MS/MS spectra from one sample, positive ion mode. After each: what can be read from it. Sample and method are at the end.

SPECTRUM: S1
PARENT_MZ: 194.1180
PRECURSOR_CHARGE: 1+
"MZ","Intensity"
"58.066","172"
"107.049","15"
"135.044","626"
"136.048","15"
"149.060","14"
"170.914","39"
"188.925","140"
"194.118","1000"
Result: Tentatively (4-carboxyphenyl)methyl-trimethylazanium, C[N+](C)(C)Cc1ccc(C(=O)O)cc1 or a related isomer (C11H16NO2, [M]+). Likely class: Benzene and substituted derivatives. (p = 0.51). It comes off at 2 s.
Structure candidates for C11H16NO2 [M]+, most likely first: 39% (4-carboxyphenyl)methyl-trimethylazanium, C[N+](C)(C)Cc1ccc(C(=O)O)cc1 | 3% (3-carboxyphenyl)methyl-trimethylazanium, C[N+](C)(C)Cc1cccc(C(=O)O)c1 | 58% none of these
Annotated peaks: 58.066 = C3H8N+ (loss of C8H8O2) | 135.044 = C8H7O2+ (loss of C3H9N) | 194.118 = C11H16NO2+ precursor

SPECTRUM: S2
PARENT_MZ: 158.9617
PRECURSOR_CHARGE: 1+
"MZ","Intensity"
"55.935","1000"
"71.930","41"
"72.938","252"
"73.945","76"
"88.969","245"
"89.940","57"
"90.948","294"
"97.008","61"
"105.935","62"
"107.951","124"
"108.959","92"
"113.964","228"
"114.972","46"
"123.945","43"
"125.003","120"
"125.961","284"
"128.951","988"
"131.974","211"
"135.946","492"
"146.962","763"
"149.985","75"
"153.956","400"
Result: Reads as inorganic or metal-containing ion. (p = 0.80). It comes off at 3 s.

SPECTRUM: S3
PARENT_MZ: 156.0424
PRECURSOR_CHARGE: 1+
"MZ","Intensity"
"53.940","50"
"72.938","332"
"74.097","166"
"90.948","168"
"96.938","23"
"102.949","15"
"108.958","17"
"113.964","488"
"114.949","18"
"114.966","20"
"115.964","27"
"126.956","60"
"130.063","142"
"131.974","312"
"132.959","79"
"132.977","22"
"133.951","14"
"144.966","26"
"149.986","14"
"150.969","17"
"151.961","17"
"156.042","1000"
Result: Reads as inorganic or metal-containing ion. This scan alone may not settle the call. (p = 0.78). It comes off at 3 s.

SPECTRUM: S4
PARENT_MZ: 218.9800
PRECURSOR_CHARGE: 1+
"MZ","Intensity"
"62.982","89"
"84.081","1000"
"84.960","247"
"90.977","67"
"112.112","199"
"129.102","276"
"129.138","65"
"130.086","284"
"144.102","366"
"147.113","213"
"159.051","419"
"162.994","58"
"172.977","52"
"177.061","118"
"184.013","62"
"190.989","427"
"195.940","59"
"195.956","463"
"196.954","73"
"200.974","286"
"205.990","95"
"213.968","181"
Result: Reads as inorganic or metal-containing ion. This scan alone may not settle the call. (p = 0.78). It comes off at 13 s.

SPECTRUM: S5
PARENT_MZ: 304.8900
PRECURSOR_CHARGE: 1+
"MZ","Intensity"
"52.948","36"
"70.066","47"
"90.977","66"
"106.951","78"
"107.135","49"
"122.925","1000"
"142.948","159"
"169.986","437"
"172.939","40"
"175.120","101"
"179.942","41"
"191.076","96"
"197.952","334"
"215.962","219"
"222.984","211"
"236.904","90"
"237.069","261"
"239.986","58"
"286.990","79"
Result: Reads as inorganic or metal-containing ion. (p = 0.80). It comes off at 13 s.

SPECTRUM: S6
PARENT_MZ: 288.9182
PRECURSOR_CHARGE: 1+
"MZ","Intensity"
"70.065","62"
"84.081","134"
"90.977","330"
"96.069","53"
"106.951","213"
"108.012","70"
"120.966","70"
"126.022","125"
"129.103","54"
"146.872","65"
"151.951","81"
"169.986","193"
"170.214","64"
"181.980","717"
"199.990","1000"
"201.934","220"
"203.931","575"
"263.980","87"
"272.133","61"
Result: Reads as inorganic or metal-containing ion. (p = 0.80). It comes off at 14 s.

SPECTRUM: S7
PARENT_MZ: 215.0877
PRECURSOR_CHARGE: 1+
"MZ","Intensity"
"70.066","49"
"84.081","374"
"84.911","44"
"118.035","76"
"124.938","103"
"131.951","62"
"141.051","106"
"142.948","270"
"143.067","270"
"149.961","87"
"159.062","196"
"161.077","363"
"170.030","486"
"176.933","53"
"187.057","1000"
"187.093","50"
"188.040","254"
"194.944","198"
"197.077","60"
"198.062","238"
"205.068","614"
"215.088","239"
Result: Losses from the precursor: NH3 to 198.062, C2H4 to 187.057, C2H7N to 170.030. Formula: undetermined. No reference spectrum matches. It comes off at 14 s.

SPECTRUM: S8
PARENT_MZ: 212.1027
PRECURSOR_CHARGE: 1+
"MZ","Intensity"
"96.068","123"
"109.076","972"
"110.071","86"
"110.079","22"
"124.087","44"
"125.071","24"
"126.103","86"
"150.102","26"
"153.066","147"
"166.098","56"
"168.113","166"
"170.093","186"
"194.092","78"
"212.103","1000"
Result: [M+H]+ of C9H13N3O3, probably N-Acetyl-3-methylhistidine, CC(=O)NC(Cc1cncn1C)C(=O)O. Likely class: Carboxylic acids and derivatives. (p = 0.71). It comes off at 14 s.
Structure candidates for C9H13N3O3 [M+H]+, most likely first: 71% N-Acetyl-3-methylhistidine, CC(=O)NC(Cc1cncn1C)C(=O)O | 7% N-Acetyl-1-methyl-histidine, CC(=O)NC(Cc1cn(C)cn1)C(=O)O | 22% none of these
Annotated peaks: 109.076 = C6H9N2+ (loss of C3H5NO3) | 110.071 = C5H8N3+ histidine immonium | 124.087 = C6H10N3+ (loss of C3H4O3) | 126.103 = C6H12N3+ (loss of C3H2O3) | 153.066 = C7H9N2O2+ (loss of C2H5NO) | 166.098 = C8H12N3O+ (loss of CH2O2) | 168.113 = C8H14N3O+ (loss of CO2) | 170.093 = C7H12N3O2+ (loss of C2H2O) | 194.092 = C9H12N3O2+ (loss of H2O) | 212.103 = C9H14N3O3+ precursor

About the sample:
Organism or sample type: Mus musculus
Acquired on: Q Exactive
Extract: methanol-water (1:1)
Method: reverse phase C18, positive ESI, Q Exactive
Material: esophagus
Study: ABX 3D Mouse Plates 1-16
Keywords: 3DMouse
